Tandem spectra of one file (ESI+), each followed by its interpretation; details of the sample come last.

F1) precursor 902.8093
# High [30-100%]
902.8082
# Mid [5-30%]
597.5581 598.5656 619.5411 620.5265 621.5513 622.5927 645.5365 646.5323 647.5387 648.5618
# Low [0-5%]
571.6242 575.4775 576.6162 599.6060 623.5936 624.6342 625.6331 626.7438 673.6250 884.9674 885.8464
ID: C57H108NO6+; most likely C57H104O6 as [M+NH4]+. No structure assigned. Retention time: 68.8 min.

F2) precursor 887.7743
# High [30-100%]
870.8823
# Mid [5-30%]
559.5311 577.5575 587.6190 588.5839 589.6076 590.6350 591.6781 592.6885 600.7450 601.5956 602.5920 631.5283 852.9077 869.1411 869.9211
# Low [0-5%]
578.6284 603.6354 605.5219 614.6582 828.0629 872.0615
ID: Ion formula probably C55H103N2O6+. This ion alone may not settle the call. Some main peaks are unassigned, so the spectrum may be mixed. Retention time: 68.9 min.

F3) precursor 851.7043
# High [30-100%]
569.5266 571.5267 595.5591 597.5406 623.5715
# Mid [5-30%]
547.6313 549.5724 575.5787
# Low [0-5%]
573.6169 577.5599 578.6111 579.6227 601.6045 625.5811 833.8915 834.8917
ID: Ion formula probably C55H95O6+. This ion alone may not settle the call. Estimated probability 0.77. Retention time: 69.0 min.
Annotated peaks: 569.5266 C39H69O2+; 571.5267 C35H71O5+; 597.5406 C37H73O5+; 623.5715 C43H75O2+

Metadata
Species: Mus musculus
Mass spectrometer: LTQ Orbitrap Velos Pro
Study design: Lipidomics of mouse lung after infection with wild-type or mutant H7N9 influenza virus, compared with mock inoculation. Lungs were collected at 1, 2, 4 and 7 days after infection with about 5 biological replicates per group.
Time: 1 days
Method: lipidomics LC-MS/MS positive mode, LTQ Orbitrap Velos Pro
Material: lung
Data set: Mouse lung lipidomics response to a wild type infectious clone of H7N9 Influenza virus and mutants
Tags: omics, lipidomics, H7N9
Repository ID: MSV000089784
